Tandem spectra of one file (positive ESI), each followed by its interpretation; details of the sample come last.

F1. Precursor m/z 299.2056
93.0707,171 "C7H9+";105.0717,296 "C8H9+";107.0877,193 "C8H11+";119.0876,222 "C9H11+";121.1034,318 "C9H13+";131.0884,937;133.1037,333;143.0871,527 "C11H11+";145.1036,999 "C11H13+";155.0882,467;157.1040,806;159.1200,323;169.1035,537 "C13H13+";171.1194,612 "C13H15+";180.1039,204;183.1207,598;185.1366,294;197.1352,842 "C15H17+";200.1566,231;225.1670,213 "C17H21+";253.2001,624;299.2043,732 "C20H27O2+ precursor"
Interpretation: Ion formula C20H27O2+; adduct and structure open. This scan alone may not settle the call. Estimated probability 0.94. Eluted at 276 s.
Possible structures (probability): CC(C)(O)c1ccc2c(c1)CCC1C(C)(C(=O)O)CCCC21C as [M+H-H2O]+, p=0.39 | CC(C)c1ccc2c(c1)C(O)CC1C(C)(C(=O)O)CCCC21C as [M+H-H2O]+, p=0.04 | C=CCc1ccc2c(c1)CCC1C(C)(C(=O)O)CCCC21C as [M+H]+, p=0.04 | C=C(C)c1ccc2c(c1)CCC1C(C)(C(=O)O)CCCC21C as [M+H]+, p=0.04 | none of these, p=0.49

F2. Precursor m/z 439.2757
93.0719,283 "C7H9+";95.0875,261 "C7H11+";105.0719,270 "C8H9+";107.0869,280 "C8H11+";133.1035,394 "C10H13+";145.1034,358 "C11H13+";147.1193,313 "C11H15+";157.1035,239 "C12H13+";159.1201,405;161.1348,245 "C12H17+";173.1351,262 "C13H17+";187.1512,220 "C14H19+";199.1509,209 "C15H19+";241.1986,270 "C18H25+";279.2163,224 "C14H31O5+";321.2265,402;339.2368,999;340.2407,270;349.2207,291;357.2475,316 "C23H33O3+";367.2324,373 "C24H31O3+";421.2644,607 "C24H37O6+"
Interpretation: Tentative composition C24H39O7+. This scan alone may not settle the call. Estimated probability 0.81. Eluted at 276 s.

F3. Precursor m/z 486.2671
108.0830,35;126.0930,40 "C7H12NO+";134.0627,45;148.0784,68;150.0945,49;152.0731,476 "C8H10NO2+";153.0764,35;159.1193,60 "C12H15+";166.0886,128 "C9H12NO2+";168.1046,347 "C9H14NO2+";169.1078,49;173.1363,35;180.1051,952;181.1085,133;194.0844,999;195.0870,111;275.1800,56;293.1901,131;353.2519,76 "C24H33O2+";355.2679,187 "C24H35O2+";356.2721,45;359.1646,46
Interpretation: Tentative composition C26H36N3O6+. This scan alone may not settle the call. Estimated probability 0.72. Eluted at 279 s.

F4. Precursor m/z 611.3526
124.0779,40;164.0731,26;180.1049,999 "C10H14NO2+";181.1082,131;182.0842,56;287.1436,35;303.1748,313;304.1786,65;305.1883,26;317.1555,22;361.1818,10;484.2502,85;485.2531,29
Interpretation: Likely formula C33H46N4O7 ([M+H]+, ion C33H47N4O7+). Class: Tetrapyrroles and derivatives. Estimated probability 0.85. Eluted at 279 s.

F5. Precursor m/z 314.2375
85.0298,999 "C4H5O2+";107.0872,57 "C8H11+";120.0915,77;131.0877,62 "C10H11+";133.1038,93;144.1024,61 "C7H14NO2+";153.1286,89 "C10H17O+";157.0514,109 "C7H9O4+";157.1019,90 "C12H13+";159.1203,57;171.1216,108;173.1378,58;191.1090,281;209.1371,60;227.1205,94;229.1388,152;240.0957,93;255.1168,74;255.1635,124;257.1322,166;271.1486,83;314.2382,130
Interpretation: Ion formula C17H32NO4+; adduct and structure open. Class: Fatty Acyls. This scan alone may not settle the call. Estimated probability 0.94. Eluted at 281 s.

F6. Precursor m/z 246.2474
70.0662,61 "C4H8N+";83.0862,17 "C6H11+";88.0780,113 "C4H10NO+";93.0722,22 "C7H9+";102.0939,31;105.0719,18;106.0883,150 "C4H12NO2+";107.0864,13 "C8H11+";109.0660,22;121.1018,15 "C9H13+";131.0868,29;141.0706,14;143.0859,30;180.1778,15;184.2074,25 "C12H26N+";185.1358,17;187.1493,17;202.2197,52 "C12H28NO+";228.2363,208;229.2404,33;244.2111,33;246.2465,999 "C14H32NO2+ precursor"
Interpretation: Likely formula C14H31NO2 ([M+H]+, ion C14H32NO2+). Estimated probability 0.72. Eluted at 283 s.

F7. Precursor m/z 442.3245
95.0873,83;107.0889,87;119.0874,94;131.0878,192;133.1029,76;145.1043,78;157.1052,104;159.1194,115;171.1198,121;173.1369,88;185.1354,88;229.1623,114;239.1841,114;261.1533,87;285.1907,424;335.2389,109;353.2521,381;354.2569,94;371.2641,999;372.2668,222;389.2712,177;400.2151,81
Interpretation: Fragments with one fitting formula: 95.0873 C7H11+. Eluted at 283 s.

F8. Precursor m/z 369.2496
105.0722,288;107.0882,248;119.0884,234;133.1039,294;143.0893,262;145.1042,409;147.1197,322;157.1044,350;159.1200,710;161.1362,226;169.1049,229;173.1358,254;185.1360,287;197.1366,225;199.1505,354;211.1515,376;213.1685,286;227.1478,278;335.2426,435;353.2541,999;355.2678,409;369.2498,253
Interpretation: Candidate ion formulas, none certain: C21H37O3S+, score 0.13. Eluted at 286 s.

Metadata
Organism: Mus musculus
MS platform: maXis
Preparation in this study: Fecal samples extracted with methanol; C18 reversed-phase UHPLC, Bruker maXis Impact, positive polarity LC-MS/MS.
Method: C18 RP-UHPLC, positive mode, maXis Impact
Material: feces
Extract: methanol
Project: SEED Mouse Fecal
MassIVE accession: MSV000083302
